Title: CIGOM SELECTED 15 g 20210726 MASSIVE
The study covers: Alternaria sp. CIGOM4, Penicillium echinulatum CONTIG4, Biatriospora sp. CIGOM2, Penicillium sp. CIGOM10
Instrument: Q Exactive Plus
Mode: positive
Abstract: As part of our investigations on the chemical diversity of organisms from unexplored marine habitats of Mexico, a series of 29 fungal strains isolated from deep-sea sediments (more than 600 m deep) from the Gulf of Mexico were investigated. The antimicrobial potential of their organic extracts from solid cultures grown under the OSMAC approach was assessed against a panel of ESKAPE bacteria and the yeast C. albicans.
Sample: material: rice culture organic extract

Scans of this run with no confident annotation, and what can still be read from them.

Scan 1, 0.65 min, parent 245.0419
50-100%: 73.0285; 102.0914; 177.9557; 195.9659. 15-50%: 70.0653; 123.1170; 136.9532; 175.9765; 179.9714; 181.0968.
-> Small ions: 73.0285 C3H5O2+, 70.0653 C4H8N+.

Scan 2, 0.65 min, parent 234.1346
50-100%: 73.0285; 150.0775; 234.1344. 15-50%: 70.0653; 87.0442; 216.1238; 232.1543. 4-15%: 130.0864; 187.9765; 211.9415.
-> Best ion formula, uncertain: C10H20NO5+. A better scan would help confirm this.
Annotated peaks: 70.0653: C4H8N+ loss of C6H12O5; 73.0285: C3H5O2+ loss of C7H15NO3; 87.0442: C4H7O2+ loss of C6H13NO3; 130.0864: C6H12NO2+ loss of C4H8O3; 216.1238: C10H18NO4+ loss of H2O; 234.1344: C10H20NO5+ precursor

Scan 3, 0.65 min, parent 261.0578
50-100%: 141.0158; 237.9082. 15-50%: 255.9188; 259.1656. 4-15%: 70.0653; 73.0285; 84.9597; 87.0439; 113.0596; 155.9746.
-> Likely formula C8H14O8 ([M+Na]+, ion C8H14NaO8+). Another ion of the same compound would help confirm this.
Annotated peaks: 73.0285: C3H5O2+ loss of C5H9NaO6; 87.0439: C4H7O2+ loss of C4H7NaO6; 113.0596: C6H9O2+ loss of C2H5NaO6; 141.0158: C4H6NaO4+ loss of C4H8O4

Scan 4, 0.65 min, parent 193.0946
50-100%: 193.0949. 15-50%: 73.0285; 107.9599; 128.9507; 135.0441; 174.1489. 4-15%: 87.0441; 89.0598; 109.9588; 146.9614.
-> Small ions: 89.0598 C4H9O2+, 87.0441 C4H7O2+, 73.0285 C3H5O2+.

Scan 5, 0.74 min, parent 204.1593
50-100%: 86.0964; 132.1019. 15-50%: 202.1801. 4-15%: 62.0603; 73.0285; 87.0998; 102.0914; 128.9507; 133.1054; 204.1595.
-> Likely formula C10H21NO3 ([M+H]+, ion C10H22NO3+).
Annotated peaks: 62.0603: C2H8NO+ loss of C8H14O2; 73.0285: C3H5O2+ loss of C7H17NO; 86.0964: C5H12N+ loss of C5H10O3; 102.0914: C5H12NO+ loss of C5H10O2; 132.1019: C6H14NO2+ loss of C4H8O; 204.1595: C10H22NO3+ precursor

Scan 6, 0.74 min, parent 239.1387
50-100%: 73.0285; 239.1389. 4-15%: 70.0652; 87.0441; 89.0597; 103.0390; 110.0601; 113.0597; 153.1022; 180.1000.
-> Likely formula C12H18N2O3 ([M+H]+, ion C12H19N2O3+).
Possible structures for C12H18N2O3 [M+H]+ (probability): Secobarbital, C=CCC1(C(C)CCC)C(O)=NC(=O)N=C1O 36%; not listed 64%
Annotated peaks: 70.0652: C4H8N+ loss of C8H11NO3; 73.0285: C3H5O2+ loss of C9H14N2O; 87.0441: C4H7O2+ loss of C8H12N2O; 103.0390: C4H7O3+ loss of C8H12N2; 110.0601: C6H8NO+ loss of C6H11NO2; 113.0597: C6H9O2+ loss of C6H10N2O; 153.1022: C8H13N2O+ loss of C4H6O2; 239.1389: C12H19N2O3+ precursor

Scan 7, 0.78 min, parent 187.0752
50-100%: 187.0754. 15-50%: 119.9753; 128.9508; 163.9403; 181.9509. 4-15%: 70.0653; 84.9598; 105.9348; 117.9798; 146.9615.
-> Likely inorganic or metal-containing ion.

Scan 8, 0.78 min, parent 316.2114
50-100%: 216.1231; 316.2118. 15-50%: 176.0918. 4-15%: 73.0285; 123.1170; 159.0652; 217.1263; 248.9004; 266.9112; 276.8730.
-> [M+H]+ of C16H29NO5; best candidate, uncertain: COC(=O)CCC(=O)OCCN1C(C)(C)CC(O)CC1(C)C.
Possible structures for C16H29NO5 [M+H]+ (probability): COC(=O)CCC(=O)OCCN1C(C)(C)CC(O)CC1(C)C 61%; C=C(CC(=O)OC)OOCCN1C(C)(C)CC(O)CC1(C)C 6%; COC(=O)CCC(=O)OCCN1C(C)(C)CCC(O)C1(C)C 3%; not listed 30%
Annotated peaks: 73.0285: C3H5O2+; 123.1170: C9H15+ loss of C7H15NO5; 159.0652: C7H11O4+ loss of C9H19NO; 176.0918: C7H14NO4+ loss of C9H16O; 216.1231: C10H18NO4+ loss of C6H12O; 316.2118: C16H30NO5+ precursor

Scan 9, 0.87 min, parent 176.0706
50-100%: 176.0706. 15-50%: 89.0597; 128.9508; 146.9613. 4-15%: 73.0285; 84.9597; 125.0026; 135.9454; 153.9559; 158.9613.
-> Composition C10H10NO2+; not identified further.

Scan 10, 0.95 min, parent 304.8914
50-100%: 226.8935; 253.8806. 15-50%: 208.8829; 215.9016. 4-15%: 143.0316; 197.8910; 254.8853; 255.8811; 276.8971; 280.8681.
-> Likely inorganic or metal-containing ion.

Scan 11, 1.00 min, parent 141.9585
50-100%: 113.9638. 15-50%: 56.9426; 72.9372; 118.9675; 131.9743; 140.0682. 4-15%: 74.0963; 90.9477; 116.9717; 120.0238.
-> Probably not a sample metabolite as such: iron adduct ion, FeC3H4NO2+.

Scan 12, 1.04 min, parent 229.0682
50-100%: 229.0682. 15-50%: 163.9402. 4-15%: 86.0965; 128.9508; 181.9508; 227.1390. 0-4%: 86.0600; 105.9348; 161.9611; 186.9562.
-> Small ions: 86.0600 C4H8NO+.

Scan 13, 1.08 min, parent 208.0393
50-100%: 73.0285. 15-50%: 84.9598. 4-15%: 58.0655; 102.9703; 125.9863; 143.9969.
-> Small ions: 73.0285 C3H5O2+, 58.0655 C3H8N+.

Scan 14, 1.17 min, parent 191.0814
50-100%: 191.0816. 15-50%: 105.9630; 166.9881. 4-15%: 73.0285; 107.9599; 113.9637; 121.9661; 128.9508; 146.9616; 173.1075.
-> Best ion formula, uncertain: C10H11N2O2+.

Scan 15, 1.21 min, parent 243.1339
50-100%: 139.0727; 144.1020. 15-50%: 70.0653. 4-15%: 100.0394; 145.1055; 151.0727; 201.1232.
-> Likely formula C11H18N2O4 ([M+H]+, ion C11H19N2O4+). Likely class: Carboxylic acids and derivatives.
Annotated peaks: 70.0653: C4H8N+ loss of C7H11NO4; 100.0394: C4H6NO2+ loss of C7H13NO2; 144.1020: C7H14NO2+ loss of C4H5NO2; 201.1232: C9H17N2O3+ loss of C2H2O

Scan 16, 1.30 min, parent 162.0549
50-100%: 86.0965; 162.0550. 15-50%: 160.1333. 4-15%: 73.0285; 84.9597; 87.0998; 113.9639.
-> Best ion formula, uncertain: C9H8NO2+. Some main peaks are unassigned, so the spectrum may be mixed.

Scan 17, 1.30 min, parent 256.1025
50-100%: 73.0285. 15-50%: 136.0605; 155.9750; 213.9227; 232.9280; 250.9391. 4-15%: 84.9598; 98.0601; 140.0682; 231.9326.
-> Best ion formula, uncertain: C8H18NO8+.
Annotated peaks: 73.0285: C3H5O2+ loss of C5H13NO6

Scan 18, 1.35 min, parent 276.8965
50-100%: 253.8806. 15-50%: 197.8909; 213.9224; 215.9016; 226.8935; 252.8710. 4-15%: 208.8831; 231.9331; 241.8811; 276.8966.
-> Likely inorganic or metal-containing ion.

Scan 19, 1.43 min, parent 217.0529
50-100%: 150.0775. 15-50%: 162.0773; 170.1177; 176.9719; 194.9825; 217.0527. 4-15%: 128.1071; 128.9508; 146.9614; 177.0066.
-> No annotation.

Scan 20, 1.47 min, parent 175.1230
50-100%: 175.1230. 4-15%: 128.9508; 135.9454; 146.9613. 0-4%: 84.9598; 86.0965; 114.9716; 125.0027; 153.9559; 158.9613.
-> No annotation.

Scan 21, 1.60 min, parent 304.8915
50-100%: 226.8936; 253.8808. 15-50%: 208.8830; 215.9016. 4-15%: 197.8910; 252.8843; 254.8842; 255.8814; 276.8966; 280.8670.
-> Likely inorganic or metal-containing ion.

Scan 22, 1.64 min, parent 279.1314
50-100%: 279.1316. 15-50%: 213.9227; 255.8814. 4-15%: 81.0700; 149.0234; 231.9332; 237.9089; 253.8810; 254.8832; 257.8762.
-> Small ions: 81.0700 C6H9+.

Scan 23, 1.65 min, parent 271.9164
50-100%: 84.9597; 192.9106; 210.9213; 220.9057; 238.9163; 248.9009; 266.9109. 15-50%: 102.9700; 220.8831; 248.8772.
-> Likely inorganic or metal-containing ion.

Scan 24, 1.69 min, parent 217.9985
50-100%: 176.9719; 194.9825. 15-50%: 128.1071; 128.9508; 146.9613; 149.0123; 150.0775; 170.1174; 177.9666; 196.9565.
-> Likely inorganic or metal-containing ion.

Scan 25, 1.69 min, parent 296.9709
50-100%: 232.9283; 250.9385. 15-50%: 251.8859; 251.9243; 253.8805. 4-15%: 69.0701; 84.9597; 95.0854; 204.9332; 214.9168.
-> Likely inorganic or metal-containing ion.

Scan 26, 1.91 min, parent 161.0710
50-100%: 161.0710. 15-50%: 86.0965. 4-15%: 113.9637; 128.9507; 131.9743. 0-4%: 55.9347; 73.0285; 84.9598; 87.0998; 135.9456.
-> Small ions: 86.0965 C5H12N+.

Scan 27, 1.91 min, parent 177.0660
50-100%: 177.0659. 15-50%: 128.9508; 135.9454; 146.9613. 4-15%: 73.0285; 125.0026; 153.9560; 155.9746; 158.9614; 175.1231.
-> Best ion formula, uncertain: C9H9N2O2+. This spectrum alone may not be enough to confirm it. Some main peaks are unassigned, so the spectrum may be mixed.

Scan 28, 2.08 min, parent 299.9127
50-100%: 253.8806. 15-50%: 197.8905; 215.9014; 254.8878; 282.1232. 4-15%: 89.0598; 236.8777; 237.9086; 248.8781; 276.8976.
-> Likely inorganic or metal-containing ion.

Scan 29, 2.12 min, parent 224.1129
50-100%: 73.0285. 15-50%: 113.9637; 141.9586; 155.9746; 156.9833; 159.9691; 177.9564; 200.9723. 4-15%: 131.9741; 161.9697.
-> Likely formula C8H14O6 ([M+NH4]+, ion C8H18NO6+). Some main peaks are unassigned, so the spectrum may be mixed.

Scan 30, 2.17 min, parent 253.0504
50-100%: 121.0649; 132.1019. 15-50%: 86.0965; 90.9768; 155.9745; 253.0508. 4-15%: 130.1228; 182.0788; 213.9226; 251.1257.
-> Small ions: 86.0965 C5H12N+.
